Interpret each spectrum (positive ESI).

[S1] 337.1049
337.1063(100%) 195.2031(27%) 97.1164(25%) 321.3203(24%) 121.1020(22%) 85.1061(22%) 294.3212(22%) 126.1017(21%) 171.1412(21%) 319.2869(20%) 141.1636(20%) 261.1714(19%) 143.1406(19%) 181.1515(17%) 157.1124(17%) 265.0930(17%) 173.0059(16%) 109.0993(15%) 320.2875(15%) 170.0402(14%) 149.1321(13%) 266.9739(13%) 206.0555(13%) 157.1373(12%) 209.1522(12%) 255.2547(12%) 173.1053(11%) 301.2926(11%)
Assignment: Low-mass fragments fit 141.1636 C10H21+, 121.1020 C9H13+. Formula: undetermined. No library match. It comes off at 8.3 min.

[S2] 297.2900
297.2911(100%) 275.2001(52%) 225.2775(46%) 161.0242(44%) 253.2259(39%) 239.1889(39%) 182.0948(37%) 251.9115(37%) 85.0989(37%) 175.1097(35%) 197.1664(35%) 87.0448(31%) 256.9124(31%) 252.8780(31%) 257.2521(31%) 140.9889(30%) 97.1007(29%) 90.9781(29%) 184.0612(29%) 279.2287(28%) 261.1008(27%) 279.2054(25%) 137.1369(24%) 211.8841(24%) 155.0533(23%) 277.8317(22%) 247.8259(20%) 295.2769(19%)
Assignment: Low-mass fragments fit 97.1007 C7H13+, 87.0448 C4H7O2+. Formula: undetermined. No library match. It comes off at 8.6 min.

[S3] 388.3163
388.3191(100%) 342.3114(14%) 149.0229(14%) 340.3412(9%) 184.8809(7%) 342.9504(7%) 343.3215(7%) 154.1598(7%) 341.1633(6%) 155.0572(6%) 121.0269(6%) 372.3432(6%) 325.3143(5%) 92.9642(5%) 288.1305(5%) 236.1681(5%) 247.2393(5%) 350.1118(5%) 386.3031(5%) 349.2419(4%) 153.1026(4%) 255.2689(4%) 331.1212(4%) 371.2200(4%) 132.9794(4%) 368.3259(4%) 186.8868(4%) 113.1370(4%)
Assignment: Losses from the precursor: CH2O2 to 342.3114. Low-mass fragments fit 154.1598 C10H20N+. Formula: undetermined. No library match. It comes off at 8.7 min.

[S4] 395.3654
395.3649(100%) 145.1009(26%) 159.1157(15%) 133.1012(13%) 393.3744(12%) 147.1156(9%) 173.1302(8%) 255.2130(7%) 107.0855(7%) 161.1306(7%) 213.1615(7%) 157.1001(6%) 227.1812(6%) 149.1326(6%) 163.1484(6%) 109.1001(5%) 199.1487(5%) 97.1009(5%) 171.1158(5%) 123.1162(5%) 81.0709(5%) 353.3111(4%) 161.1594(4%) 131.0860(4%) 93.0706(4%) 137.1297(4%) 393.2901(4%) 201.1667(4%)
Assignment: Low-mass fragments fit 163.1484 C12H19+, 131.0860 C10H11+, 97.1009 C7H13+, 93.0706 C7H9+, 81.0709 C6H9+. Formula: undetermined. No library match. It comes off at 8.7 min.

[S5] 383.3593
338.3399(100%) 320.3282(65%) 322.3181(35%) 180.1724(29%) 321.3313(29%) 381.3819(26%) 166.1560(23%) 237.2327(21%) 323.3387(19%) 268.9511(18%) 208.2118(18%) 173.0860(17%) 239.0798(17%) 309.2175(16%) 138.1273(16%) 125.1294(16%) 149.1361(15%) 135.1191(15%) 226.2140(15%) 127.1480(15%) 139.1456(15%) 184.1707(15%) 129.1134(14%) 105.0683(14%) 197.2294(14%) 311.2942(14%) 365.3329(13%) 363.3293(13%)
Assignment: Losses from the precursor: CH3NO to 338.3399, C2H4O2 to 323.3387. Low-mass fragments fit 127.1480 C9H19+. Formula: undetermined. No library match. It comes off at 8.7 min.

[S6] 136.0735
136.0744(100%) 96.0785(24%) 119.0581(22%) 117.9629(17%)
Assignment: Tentative composition C6H11NNaO+. It comes off at 8.9 min.

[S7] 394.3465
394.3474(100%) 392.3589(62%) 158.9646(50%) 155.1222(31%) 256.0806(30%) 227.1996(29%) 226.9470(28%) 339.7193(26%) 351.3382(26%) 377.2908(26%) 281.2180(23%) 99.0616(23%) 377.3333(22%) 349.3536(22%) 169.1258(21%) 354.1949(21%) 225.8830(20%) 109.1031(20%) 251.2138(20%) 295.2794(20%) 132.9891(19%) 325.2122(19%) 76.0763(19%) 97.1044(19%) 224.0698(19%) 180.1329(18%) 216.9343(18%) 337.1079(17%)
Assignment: Losses from the precursor: HNCO to 351.3382. Low-mass fragments fit 76.0763 C3H10NO+. Formula: undetermined. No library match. It comes off at 9.2 min.

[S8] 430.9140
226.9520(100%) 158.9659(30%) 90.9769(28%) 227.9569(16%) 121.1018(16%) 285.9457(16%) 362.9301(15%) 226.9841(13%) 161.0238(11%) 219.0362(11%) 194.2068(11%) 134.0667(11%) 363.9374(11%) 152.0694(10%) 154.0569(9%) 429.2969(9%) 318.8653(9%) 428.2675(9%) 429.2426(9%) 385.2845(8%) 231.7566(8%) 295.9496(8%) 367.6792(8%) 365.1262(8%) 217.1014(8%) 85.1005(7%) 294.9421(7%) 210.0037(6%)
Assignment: Likely inorganic or metal-containing ion. This scan alone may not settle the call. It comes off at 9.9 min.

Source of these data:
Organism: Homo sapiens
Mass spectrometer: maXis
Preparation in this study: Skin swabs extracted; C18 reversed-phase LC-MS/MS, positive mode, maXis qTOF.
Method: C18 reversed-phase, positive mode, maXis
Material: skin swab
Data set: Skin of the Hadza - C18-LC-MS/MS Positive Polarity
